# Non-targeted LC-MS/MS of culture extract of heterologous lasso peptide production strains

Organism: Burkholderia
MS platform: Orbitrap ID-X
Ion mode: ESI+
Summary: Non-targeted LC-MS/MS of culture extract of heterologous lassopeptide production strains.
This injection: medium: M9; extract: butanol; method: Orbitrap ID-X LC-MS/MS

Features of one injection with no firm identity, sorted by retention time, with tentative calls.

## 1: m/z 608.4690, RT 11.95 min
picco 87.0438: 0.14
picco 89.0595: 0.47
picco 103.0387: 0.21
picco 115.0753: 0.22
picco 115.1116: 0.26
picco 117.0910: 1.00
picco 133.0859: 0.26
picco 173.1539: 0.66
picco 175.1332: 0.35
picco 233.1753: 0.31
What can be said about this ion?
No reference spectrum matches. Formula: undetermined. By mass alone: 173.1539 C10H21O2+, 133.0859 C6H13O3+, 117.0910 C6H13O2+, 115.1116 C7H15O+, 89.0595 C4H9O2+.

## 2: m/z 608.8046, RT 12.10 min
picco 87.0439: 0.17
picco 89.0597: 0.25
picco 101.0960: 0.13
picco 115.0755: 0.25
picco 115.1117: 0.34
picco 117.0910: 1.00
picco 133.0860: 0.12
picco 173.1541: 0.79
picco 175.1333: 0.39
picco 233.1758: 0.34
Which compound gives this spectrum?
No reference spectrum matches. Formula: undetermined. By mass alone: 173.1541 C10H21O2+, 117.0910 C6H13O2+, 115.1117 C7H15O+, 115.0755 C6H11O2+, 89.0597 C4H9O2+.

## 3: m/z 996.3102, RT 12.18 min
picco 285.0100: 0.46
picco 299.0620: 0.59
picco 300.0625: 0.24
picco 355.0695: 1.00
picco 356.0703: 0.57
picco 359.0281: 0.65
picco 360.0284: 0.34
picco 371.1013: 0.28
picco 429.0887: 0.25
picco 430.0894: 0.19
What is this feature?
Likely siloxane background ion.

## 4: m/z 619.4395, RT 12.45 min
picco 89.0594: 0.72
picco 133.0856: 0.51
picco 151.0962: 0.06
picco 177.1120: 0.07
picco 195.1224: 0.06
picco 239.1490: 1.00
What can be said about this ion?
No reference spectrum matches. Ranked ion formulas (unconfirmed): C31H64NaO10+ (score 0.16, explains 96%). By mass alone: 89.0594 C4H9O2+.

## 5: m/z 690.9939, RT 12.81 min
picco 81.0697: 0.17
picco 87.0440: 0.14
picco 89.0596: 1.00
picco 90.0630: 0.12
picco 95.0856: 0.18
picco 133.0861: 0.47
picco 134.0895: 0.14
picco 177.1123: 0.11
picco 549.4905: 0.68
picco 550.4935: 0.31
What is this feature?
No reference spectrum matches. Formula: undetermined. By mass alone: 133.0861 C6H13O3+, 95.0856 C7H11+, 89.0596 C4H9O2+, 87.0440 C4H7O2+, 81.0697 C6H9+.

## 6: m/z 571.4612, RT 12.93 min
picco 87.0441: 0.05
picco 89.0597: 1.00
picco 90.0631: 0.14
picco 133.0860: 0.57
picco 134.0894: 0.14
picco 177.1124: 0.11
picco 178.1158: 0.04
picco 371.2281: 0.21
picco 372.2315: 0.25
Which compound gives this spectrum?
C29H64NO9+; most likely C29H60O9 as [M+NH4]+. No structure assigned. The selected precursor is its M+1 isotope peak.

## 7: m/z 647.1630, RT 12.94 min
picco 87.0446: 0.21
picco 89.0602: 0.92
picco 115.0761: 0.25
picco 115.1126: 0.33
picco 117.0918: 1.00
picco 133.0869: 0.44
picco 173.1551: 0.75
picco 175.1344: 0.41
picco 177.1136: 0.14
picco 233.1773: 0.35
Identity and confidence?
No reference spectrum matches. Formula: undetermined. By mass alone: 89.0602 C4H9O2+, 87.0446 C4H7O2+.

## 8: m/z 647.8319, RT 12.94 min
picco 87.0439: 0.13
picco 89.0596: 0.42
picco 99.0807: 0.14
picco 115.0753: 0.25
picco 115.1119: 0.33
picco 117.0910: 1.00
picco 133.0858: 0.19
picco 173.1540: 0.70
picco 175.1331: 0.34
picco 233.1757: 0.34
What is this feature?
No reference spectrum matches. Formula: undetermined. By mass alone: 173.1540 C10H21O2+, 117.0910 C6H13O2+, 115.1119 C7H15O+, 115.0753 C6H11O2+, 89.0596 C4H9O2+.

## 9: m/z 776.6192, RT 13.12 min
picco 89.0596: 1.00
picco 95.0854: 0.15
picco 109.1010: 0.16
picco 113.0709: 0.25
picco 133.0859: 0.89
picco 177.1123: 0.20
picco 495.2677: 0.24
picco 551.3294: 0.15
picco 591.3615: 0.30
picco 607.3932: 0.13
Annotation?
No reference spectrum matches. Formula: undetermined. By mass alone: 133.0859 C6H13O3+, 113.0709 C5H9N2O+, 109.1010 C8H13+, 95.0854 C7H11+, 89.0596 C4H9O2+.

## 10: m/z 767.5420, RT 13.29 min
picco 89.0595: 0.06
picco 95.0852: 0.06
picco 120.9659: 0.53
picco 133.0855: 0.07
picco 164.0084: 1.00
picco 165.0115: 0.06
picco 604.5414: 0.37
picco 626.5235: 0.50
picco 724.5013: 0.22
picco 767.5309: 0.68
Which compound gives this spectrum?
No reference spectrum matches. Formula: undetermined. Mass differences fit C2H8NO4P to 626.5235. By mass alone: 95.0852 C7H11+, 89.0595 C4H9O2+.

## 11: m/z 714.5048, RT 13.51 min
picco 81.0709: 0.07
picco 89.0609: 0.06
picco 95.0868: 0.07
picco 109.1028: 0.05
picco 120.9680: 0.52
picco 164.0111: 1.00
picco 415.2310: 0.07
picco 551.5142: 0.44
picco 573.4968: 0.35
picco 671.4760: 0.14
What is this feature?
Tentatively the lipid PE 32:0 (C37H74NO8P, [M+Na]+).

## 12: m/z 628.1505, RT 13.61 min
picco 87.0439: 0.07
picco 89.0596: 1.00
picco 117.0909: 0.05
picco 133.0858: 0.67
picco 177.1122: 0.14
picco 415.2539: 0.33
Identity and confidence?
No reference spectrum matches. Formula: undetermined. By mass alone: 133.0858 C6H13O3+, 117.0909 C6H13O2+, 89.0596 C4H9O2+, 87.0439 C4H7O2+.

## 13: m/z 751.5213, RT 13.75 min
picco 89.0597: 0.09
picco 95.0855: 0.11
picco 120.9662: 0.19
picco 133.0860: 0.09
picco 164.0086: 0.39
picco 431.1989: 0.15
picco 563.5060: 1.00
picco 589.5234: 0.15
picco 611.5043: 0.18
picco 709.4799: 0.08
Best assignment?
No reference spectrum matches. Formula: undetermined. By mass alone: 133.0860 C6H13O3+, 95.0855 C7H11+, 89.0597 C4H9O2+.

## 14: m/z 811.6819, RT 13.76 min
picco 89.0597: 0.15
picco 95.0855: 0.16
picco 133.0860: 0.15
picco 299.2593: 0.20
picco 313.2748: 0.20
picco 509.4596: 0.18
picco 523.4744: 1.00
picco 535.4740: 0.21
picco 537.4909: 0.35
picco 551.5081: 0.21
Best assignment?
Fragments: 535.4740 C34H63O4+, 313.2748 C19H37O3+. Tentative composition C52H91O6+.

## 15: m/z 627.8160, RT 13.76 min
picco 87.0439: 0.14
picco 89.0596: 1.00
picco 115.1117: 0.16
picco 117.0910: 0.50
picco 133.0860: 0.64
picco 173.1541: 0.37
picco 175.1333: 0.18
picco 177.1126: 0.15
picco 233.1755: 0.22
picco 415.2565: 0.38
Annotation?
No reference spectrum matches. Formula: undetermined. By mass alone: 173.1541 C10H21O2+, 133.0860 C6H13O3+, 117.0910 C6H13O2+, 115.1117 C7H15O+, 89.0596 C4H9O2+.

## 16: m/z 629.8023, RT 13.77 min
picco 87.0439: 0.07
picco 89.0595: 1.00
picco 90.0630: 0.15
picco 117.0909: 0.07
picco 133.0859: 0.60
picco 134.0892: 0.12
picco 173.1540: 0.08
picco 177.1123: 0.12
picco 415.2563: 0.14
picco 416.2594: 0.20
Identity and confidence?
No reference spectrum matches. Formula: undetermined. By mass alone: 173.1540 C10H21O2+, 133.0859 C6H13O3+, 117.0909 C6H13O2+, 89.0595 C4H9O2+, 87.0439 C4H7O2+.

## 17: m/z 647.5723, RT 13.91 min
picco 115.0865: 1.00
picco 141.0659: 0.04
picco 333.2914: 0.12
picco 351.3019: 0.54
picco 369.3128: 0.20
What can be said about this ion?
Tentative composition C40H75N2O4+.

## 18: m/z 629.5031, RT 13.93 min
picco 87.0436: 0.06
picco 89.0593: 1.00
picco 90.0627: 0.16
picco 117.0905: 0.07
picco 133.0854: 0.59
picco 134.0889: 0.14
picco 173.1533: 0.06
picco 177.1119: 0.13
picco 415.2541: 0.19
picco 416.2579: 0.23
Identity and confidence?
Tentative composition C32H70NO10+. The selected precursor is its M+1 isotope peak.
